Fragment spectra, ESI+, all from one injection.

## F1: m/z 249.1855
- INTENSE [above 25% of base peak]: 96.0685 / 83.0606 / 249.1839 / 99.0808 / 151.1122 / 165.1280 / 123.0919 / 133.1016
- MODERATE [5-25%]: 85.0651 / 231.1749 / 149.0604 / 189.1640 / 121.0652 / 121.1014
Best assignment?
Ion C16H25O2+, likely [M+H]+ of C16H24O2; structure open. Estimated probability 0.82. RT = 14.8 min.
Peak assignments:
99.0808 = C6H11O+ (C10H14O lost)
121.0652 = C8H9O+ (C8H16O lost)
121.1014 = C9H13+ (C7H12O2 lost)
133.1016 = C10H13+ (C6H12O2 lost)
149.0604 = C9H9O2+ (C7H16 lost)
151.1122 = C10H15O+ (C6H10O lost)
165.1280 = C11H17O+ (C5H8O lost)
189.1640 = C14H21+ (C2H4O2 lost)
231.1749 = C16H23O+ (H2O lost)
249.1839 = precursor

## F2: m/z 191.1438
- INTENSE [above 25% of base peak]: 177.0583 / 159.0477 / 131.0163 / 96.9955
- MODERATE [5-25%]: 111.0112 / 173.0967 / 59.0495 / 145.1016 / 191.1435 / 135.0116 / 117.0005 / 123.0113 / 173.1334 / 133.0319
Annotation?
Ion formula probably C13H19O+. Much of the strong signal is not assigned to this ion. RT = 14.8 min

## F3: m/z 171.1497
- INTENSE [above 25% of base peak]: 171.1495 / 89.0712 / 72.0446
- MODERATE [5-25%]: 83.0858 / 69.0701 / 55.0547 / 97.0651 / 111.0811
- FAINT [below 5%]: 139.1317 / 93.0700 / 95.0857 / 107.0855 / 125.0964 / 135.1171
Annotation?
[M+H]+ of C9H18N2O; best candidate, uncertain: 3-Cyclohexyl-1,1-dimethylurea, CN(C)C(=O)NC1CCCCC1. Estimated probability 0.60. RT = 14.8 min.
Candidates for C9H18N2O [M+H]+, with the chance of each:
3-Cyclohexyl-1,1-dimethylurea, CN(C)C(=O)NC1CCCCC1, p=0.60
not listed, p=0.40
Peak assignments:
55.0547 = C4H7+ (C5H12N2O lost)
69.0701 = C5H9+ (C4H10N2O lost)
72.0446 = C3H6NO+ (C6H13N lost)
83.0858 = C6H11+ (C3H8N2O lost)
89.0712 = C3H9N2O+ (C6H10 lost)
93.0700 = C7H9+ (C2H10N2O lost)
95.0857 = C7H11+ (C2H8N2O lost)
97.0651 = C6H9O+ (C3H10N2 lost)
107.0855 = C8H11+ (CH8N2O lost)
111.0811 = C7H11O+ (C2H8N2 lost)
171.1495 = precursor

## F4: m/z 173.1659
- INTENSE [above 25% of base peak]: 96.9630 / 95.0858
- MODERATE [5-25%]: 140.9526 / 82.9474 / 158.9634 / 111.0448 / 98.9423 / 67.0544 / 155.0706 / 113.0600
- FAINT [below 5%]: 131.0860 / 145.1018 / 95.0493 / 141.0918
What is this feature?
Ion C9H21N2O+, likely [M+H]+ of C9H20N2O; structure open. Much of the strong signal is not assigned to this ion. RT = 14.9 min

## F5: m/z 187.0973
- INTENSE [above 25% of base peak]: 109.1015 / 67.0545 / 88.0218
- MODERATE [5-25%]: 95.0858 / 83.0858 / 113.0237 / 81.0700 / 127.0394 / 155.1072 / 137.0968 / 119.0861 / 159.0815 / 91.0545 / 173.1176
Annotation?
Ion C9H15O4+, likely [M+H]+ of C9H14O4; structure open. Estimated probability 0.88. RT = 14.9 min.
Peak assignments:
67.0545 = C5H7+ (C4H8O4 lost)
81.0700 = C6H9+ (C3H6O4 lost)
83.0858 = C6H11+ (C3H4O4 lost)
91.0545 = C7H7+ (C2H8O4 lost)
95.0858 = C7H11+ (C2H4O4 lost)
109.1015 = C8H13+ (CH2O4 lost)
113.0237 = C5H5O3+ (C4H10O lost)
127.0394 = C6H7O3+ (C3H8O lost)

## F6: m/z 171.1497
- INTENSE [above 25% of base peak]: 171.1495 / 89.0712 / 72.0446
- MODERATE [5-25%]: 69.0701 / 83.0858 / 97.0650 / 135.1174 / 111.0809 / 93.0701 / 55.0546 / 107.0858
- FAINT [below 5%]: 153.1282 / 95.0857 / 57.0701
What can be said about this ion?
[M+H]+ of C9H18N2O; best candidate, uncertain: 3-Cyclohexyl-1,1-dimethylurea, CN(C)C(=O)NC1CCCCC1. Estimated probability 0.60. RT = 14.9 min.
Candidates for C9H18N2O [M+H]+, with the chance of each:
3-Cyclohexyl-1,1-dimethylurea, CN(C)C(=O)NC1CCCCC1, p=0.60
not listed, p=0.40
Peak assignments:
55.0546 = C4H7+ (C5H12N2O lost)
69.0701 = C5H9+ (C4H10N2O lost)
72.0446 = C3H6NO+ (C6H13N lost)
83.0858 = C6H11+ (C3H8N2O lost)
89.0712 = C3H9N2O+ (C6H10 lost)
93.0701 = C7H9+ (C2H10N2O lost)
95.0857 = C7H11+ (C2H8N2O lost)
97.0650 = C6H9O+ (C3H10N2 lost)
107.0858 = C8H11+ (CH8N2O lost)
111.0809 = C7H11O+ (C2H8N2 lost)
171.1495 = precursor

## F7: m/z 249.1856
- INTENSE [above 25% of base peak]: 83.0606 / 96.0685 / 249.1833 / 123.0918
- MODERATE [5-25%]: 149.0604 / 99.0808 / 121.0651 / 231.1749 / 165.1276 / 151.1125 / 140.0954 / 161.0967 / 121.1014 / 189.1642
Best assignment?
The ion is C16H25O2+. This scan alone may not settle the call. RT = 14.9 min

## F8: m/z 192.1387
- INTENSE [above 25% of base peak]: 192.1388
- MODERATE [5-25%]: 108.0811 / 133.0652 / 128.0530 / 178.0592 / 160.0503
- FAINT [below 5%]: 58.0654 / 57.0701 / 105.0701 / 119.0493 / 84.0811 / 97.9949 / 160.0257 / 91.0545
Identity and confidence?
Ion C12H18NO+, likely [M+H]+ of C12H17NO; structure open. Estimated probability 0.87. RT = 14.9 min.
Peak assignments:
57.0701 = C4H9+ (C8H9NO lost)
58.0654 = C3H8N+ (C9H10O lost)
84.0811 = C5H10N+ (C7H8O lost)
91.0545 = C7H7+ (C5H11NO lost)
105.0701 = C8H9+ (C4H9NO lost)
108.0811 = C7H10N+ (C5H8O lost)
119.0493 = C8H7O+ (C4H11N lost)
133.0652 = C9H9O+ (C3H9N lost)
192.1388 = precursor

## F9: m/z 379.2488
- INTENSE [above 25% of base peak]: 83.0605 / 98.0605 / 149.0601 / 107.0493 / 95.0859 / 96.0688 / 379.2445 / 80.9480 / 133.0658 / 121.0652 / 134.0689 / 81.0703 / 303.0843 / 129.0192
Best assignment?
Ion formula probably C22H35O5+. The call may need more than this one scan. RT = 14.9 min

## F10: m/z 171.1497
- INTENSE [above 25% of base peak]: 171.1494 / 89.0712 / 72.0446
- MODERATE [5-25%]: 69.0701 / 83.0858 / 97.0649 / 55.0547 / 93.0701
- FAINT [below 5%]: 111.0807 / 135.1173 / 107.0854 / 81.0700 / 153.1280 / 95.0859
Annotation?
[M+H]+ of C9H18N2O; best candidate, uncertain: 3-Cyclohexyl-1,1-dimethylurea, CN(C)C(=O)NC1CCCCC1. Estimated probability 0.60. RT = 15.0 min.
Candidates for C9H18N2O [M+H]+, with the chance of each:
3-Cyclohexyl-1,1-dimethylurea, CN(C)C(=O)NC1CCCCC1, p=0.60
not listed, p=0.40
Peak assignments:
55.0547 = C4H7+ (C5H12N2O lost)
69.0701 = C5H9+ (C4H10N2O lost)
72.0446 = C3H6NO+ (C6H13N lost)
81.0700 = C6H9+ (C3H10N2O lost)
83.0858 = C6H11+ (C3H8N2O lost)
89.0712 = C3H9N2O+ (C6H10 lost)
93.0701 = C7H9+ (C2H10N2O lost)
95.0859 = C7H11+ (C2H8N2O lost)
97.0649 = C6H9O+ (C3H10N2 lost)
107.0854 = C8H11+ (CH8N2O lost)
111.0807 = C7H11O+ (C2H8N2 lost)
171.1494 = precursor

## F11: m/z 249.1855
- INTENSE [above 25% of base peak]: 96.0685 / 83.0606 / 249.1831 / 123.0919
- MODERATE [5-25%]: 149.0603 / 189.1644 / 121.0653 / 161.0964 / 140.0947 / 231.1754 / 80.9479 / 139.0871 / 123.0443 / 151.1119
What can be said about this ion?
The ion is C16H25O2+. This scan alone may not settle the call. RT = 15.0 min

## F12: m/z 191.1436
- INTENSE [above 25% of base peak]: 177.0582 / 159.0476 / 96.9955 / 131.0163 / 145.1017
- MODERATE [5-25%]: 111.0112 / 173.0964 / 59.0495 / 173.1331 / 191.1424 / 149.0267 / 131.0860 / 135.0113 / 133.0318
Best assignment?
Ion formula probably C13H19O+. Much of the strong signal is not assigned to this ion. RT = 15.0 min

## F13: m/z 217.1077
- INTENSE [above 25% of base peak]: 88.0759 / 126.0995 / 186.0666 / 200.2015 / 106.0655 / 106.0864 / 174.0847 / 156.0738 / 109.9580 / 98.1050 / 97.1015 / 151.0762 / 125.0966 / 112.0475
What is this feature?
Neutral losses: CH5N to 186.0666. Small ions: 151.0762 C9H11O2+, 125.0966 C8H13O+, 106.0864 C4H12NO2+, 106.0655 C7H8N+, 97.1015 C7H13+, 88.0759 C4H10NO+. RT = 15.0 min

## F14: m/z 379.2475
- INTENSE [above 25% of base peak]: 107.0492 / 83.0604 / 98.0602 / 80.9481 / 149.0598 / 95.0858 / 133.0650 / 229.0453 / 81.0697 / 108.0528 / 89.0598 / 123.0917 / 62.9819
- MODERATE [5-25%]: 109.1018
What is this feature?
Small ions: 123.0917 C7H11N2+, 109.1018 C8H13+, 107.0492 C7H7O+, 98.0602 C5H8NO+, 95.0858 C7H11+, 89.0598 C4H9O2+, 83.0604 C4H7N2+, 81.0697 C6H9+. Often a marker: 89.0598 (polyethylene glycol unit); isomers are possible. RT = 15.0 min

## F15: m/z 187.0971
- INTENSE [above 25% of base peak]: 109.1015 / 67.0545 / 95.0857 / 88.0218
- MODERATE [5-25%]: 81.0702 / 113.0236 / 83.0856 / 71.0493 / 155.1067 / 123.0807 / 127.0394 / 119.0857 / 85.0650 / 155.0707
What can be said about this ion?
Ion C9H15O4+, likely [M+H]+ of C9H14O4; structure open. Estimated probability 0.88. RT = 15.0 min.
Peak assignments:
67.0545 = C5H7+ (C4H8O4 lost)
71.0493 = C4H7O+ (C5H8O3 lost)
81.0702 = C6H9+ (C3H6O4 lost)
83.0856 = C6H11+ (C3H4O4 lost)
85.0650 = C5H9O+ (C4H6O3 lost)
95.0857 = C7H11+ (C2H4O4 lost)
109.1015 = C8H13+ (CH2O4 lost)
113.0236 = C5H5O3+ (C4H10O lost)
123.0807 = C8H11O+ (CH2O2 + H2O lost)
127.0394 = C6H7O3+ (C3H8O lost)
155.0707 = C8H11O3+ (CH4O lost)

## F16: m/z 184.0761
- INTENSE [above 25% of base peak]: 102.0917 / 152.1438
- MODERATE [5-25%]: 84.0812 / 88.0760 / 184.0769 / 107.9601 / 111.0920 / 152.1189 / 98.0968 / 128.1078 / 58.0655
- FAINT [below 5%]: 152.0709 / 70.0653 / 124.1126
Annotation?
Small ions: 111.0920 C6H11N2+, 88.0760 C4H10NO+, 58.0655 C3H8N+. RT = 15.0 min

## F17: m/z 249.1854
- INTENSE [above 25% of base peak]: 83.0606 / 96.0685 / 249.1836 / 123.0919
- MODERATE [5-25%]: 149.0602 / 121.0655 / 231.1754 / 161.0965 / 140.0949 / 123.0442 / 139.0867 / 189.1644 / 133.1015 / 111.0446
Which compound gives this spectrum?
The ion is C16H25O2+. This scan alone may not settle the call. RT = 15.0 min

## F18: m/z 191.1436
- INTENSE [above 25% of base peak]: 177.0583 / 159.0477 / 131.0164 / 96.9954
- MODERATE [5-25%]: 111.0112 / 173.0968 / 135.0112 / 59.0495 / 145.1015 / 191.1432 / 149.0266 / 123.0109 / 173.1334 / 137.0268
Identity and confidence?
Ion formula probably C13H19O+. Much of the strong signal is not assigned to this ion. RT = 15.0 min

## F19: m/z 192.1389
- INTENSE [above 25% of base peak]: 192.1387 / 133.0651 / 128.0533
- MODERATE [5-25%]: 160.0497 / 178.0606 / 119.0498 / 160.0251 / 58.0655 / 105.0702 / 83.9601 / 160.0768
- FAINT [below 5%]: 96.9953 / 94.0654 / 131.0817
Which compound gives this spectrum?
The ion is C12H18NO+. RT = 15.0 min

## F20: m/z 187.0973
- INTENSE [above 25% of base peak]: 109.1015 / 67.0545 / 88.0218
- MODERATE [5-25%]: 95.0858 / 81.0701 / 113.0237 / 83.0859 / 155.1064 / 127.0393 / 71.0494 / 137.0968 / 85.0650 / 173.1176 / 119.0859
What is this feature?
Ion C9H15O4+, likely [M+H]+ of C9H14O4; structure open. Estimated probability 0.88. RT = 15.1 min.
Peak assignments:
67.0545 = C5H7+ (C4H8O4 lost)
71.0494 = C4H7O+ (C5H8O3 lost)
81.0701 = C6H9+ (C3H6O4 lost)
83.0859 = C6H11+ (C3H4O4 lost)
85.0650 = C5H9O+ (C4H6O3 lost)
95.0858 = C7H11+ (C2H4O4 lost)
109.1015 = C8H13+ (CH2O4 lost)
113.0237 = C5H5O3+ (C4H10O lost)
127.0393 = C6H7O3+ (C3H8O lost)

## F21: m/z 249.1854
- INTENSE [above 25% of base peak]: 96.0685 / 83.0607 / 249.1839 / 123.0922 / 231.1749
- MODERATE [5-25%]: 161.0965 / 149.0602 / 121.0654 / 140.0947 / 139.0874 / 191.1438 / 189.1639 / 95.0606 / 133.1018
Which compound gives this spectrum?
The ion is C16H25O2+. RT = 15.1 min

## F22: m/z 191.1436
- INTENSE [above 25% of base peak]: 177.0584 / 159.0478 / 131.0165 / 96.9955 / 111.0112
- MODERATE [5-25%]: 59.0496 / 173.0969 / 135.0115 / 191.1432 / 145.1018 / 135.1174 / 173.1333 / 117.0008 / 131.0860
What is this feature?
Ion formula probably C13H19O+. Much of the strong signal is not assigned to this ion. RT = 15.1 min

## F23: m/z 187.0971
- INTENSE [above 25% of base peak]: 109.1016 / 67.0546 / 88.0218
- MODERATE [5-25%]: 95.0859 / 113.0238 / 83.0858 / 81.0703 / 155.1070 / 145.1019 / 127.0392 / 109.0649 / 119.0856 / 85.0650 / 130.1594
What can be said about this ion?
Ion C9H15O4+, likely [M+H]+ of C9H14O4; structure open. Estimated probability 0.88. RT = 15.1 min.
Peak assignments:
67.0546 = C5H7+ (C4H8O4 lost)
81.0703 = C6H9+ (C3H6O4 lost)
83.0858 = C6H11+ (C3H4O4 lost)
85.0650 = C5H9O+ (C4H6O3 lost)
95.0859 = C7H11+ (C2H4O4 lost)
109.0649 = C7H9O+ (C2H6O3 lost)
109.1016 = C8H13+ (CH2O4 lost)
113.0238 = C5H5O3+ (C4H10O lost)
127.0392 = C6H7O3+ (C3H8O lost)

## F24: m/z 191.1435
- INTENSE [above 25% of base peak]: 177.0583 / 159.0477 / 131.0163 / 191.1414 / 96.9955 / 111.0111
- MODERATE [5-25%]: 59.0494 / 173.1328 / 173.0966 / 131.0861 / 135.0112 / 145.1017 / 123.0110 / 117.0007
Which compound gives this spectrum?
Ion formula probably C13H19O+. Much of the strong signal is not assigned to this ion. RT = 15.2 min

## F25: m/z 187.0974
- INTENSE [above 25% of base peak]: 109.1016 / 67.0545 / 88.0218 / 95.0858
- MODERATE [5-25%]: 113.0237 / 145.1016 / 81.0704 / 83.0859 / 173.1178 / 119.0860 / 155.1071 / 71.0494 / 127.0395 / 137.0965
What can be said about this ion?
Ion C9H15O4+, likely [M+H]+ of C9H14O4; structure open. Estimated probability 0.87. RT = 15.2 min.
Peak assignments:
67.0545 = C5H7+ (C4H8O4 lost)
71.0494 = C4H7O+ (C5H8O3 lost)
81.0704 = C6H9+ (C3H6O4 lost)
83.0859 = C6H11+ (C3H4O4 lost)
95.0858 = C7H11+ (C2H4O4 lost)
109.1016 = C8H13+ (CH2O4 lost)
113.0237 = C5H5O3+ (C4H10O lost)
127.0395 = C6H7O3+ (C3H8O lost)

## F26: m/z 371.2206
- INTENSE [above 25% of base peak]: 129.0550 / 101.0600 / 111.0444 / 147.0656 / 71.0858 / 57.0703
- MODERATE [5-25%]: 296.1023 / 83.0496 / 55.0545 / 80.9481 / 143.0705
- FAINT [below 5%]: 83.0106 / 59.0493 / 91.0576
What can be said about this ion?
Small ions: 147.0656 C6H11O4+, 143.0705 C7H11O3+, 129.0550 C6H9O3+, 111.0444 C6H7O2+, 101.0600 C5H9O2+, 83.0496 C5H7O+, 71.0858 C5H11+, 57.0703 C4H9+, 55.0545 C4H7+. Tentative formulas, best first: C16H36O7P+ (80% of fragment height). RT = 15.2 min

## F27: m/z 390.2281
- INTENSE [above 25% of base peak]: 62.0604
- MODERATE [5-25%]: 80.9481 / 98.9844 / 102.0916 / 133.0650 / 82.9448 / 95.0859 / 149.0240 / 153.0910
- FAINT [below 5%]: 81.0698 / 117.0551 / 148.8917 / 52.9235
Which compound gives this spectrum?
Tentative formulas, best first: C22H32NO5+ (64% of fragment height). If C22H32NO5+: fragment formulas: 153.0910 C9H13O2+, 149.0240 C8H5O3+, 133.0650 C9H9O+, 117.0551 C5H9O3+, 102.0916 C5H12NO+, 95.0859 C7H11+, 81.0698 C6H9+, 62.0604 C2H8NO+. RT = 15.3 min

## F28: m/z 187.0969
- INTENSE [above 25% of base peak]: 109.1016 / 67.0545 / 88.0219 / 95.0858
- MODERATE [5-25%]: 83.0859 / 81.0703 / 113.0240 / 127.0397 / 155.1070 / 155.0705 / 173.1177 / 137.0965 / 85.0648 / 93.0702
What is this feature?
Ion C9H15O4+, likely [M+H]+ of C9H14O4; structure open. Estimated probability 0.88. RT = 15.3 min.
Peak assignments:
67.0545 = C5H7+ (C4H8O4 lost)
81.0703 = C6H9+ (C3H6O4 lost)
83.0859 = C6H11+ (C3H4O4 lost)
85.0648 = C5H9O+ (C4H6O3 lost)
93.0702 = C7H9+ (C2H6O4 lost)
95.0858 = C7H11+ (C2H4O4 lost)
109.1016 = C8H13+ (CH2O4 lost)
113.0240 = C5H5O3+ (C4H10O lost)
127.0397 = C6H7O3+ (C3H8O lost)
155.0705 = C8H11O3+ (CH4O lost)

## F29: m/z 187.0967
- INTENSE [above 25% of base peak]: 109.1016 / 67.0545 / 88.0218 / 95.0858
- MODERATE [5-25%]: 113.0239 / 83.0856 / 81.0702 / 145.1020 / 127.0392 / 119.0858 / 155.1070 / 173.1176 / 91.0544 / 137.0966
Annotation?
Ion C9H15O4+, likely [M+H]+ of C9H14O4; structure open. Estimated probability 0.88. RT = 15.4 min.
Peak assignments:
67.0545 = C5H7+ (C4H8O4 lost)
81.0702 = C6H9+ (C3H6O4 lost)
83.0856 = C6H11+ (C3H4O4 lost)
91.0544 = C7H7+ (C2H8O4 lost)
95.0858 = C7H11+ (C2H4O4 lost)
109.1016 = C8H13+ (CH2O4 lost)
113.0239 = C5H5O3+ (C4H10O lost)
127.0392 = C6H7O3+ (C3H8O lost)

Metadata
Acquired on: Q Exactive
Preparation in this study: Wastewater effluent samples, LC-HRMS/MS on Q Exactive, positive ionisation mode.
Method: positive mode LC-MS/MS Q Exactive
Material: wastewater effluent
Study: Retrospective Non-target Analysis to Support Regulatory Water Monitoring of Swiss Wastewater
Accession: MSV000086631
